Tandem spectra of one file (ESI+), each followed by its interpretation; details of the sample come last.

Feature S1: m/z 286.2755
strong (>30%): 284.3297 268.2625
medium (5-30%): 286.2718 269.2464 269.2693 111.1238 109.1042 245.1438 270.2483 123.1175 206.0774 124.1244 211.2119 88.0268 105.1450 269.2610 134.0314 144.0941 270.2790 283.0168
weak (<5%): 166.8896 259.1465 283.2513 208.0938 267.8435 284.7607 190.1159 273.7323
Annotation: Best ion formula, uncertain: C17H36NO2+. It comes off at 401 s.

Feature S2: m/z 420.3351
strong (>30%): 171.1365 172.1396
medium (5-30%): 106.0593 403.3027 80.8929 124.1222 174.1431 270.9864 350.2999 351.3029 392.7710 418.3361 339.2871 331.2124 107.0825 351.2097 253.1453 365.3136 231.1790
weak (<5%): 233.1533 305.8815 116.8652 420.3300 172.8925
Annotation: Tentatively Triethylene glycol bis(2-ethylhexanoate), CCCCC(CC)C(=O)OCCOCCOCCOC(=O)C(CC)CCCC (C22H42O6, [M+NH4]+). This scan alone may not settle the call. It comes off at 468 s.
Structure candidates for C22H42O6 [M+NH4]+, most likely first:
  Triethylene glycol bis(2-ethylhexanoate), CCCCC(CC)C(=O)OCCOCCOCCOC(=O)C(CC)CCCC, p=52%
  none of these, p=48%
Assigned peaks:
  m/z 171.1365 C10H19O2+
  m/z 339.2871 C21H39O3+ loss of CH7NO3
  m/z 403.3027 C22H43O6+ loss of NH3
  m/z 420.3300 C22H46NO6+ (precursor)

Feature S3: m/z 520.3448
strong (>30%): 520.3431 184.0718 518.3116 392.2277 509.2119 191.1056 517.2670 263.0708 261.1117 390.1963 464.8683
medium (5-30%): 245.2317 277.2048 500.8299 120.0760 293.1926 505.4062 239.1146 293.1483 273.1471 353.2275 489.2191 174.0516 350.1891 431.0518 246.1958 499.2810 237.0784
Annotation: Best ion formula, uncertain: C26H51NO7P+. This scan alone may not settle the call. It comes off at 360 s.

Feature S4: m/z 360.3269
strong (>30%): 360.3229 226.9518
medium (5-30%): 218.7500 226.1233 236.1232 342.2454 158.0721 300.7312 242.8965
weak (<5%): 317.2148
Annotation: Best ion formula, uncertain: C22H43NNaO+. Another ion of the same compound would help confirm this. It comes off at 528 s.

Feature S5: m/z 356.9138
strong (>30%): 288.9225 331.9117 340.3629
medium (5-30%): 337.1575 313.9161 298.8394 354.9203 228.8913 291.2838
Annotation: Reads as inorganic or metal-containing ion. It comes off at 608 s.

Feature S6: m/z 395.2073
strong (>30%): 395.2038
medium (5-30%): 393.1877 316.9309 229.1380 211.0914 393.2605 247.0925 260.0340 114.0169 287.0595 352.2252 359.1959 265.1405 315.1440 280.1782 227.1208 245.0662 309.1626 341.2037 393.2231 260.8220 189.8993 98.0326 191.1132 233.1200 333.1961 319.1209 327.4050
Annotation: Best ion formula, uncertain: C19H32NaO7+. Another ion of the same compound would help confirm this. It comes off at 214 s.

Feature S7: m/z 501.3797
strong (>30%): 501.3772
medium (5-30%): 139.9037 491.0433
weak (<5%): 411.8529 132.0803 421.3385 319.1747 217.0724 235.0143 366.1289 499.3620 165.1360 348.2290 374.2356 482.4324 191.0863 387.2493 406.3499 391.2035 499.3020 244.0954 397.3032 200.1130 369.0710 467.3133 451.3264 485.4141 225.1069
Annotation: Best ion formula, uncertain: C26H54NaO7+. Another ion of the same compound would help confirm this. It comes off at 463 s.

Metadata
Organism: Homo sapiens
Mass spectrometer: maXis
Sample: extract: ethanol-water (1:1); clinical group: healthy; method: electrospray ionization (positive), C18 reverse phase, maXis Impact; material: skin swab
Dataset: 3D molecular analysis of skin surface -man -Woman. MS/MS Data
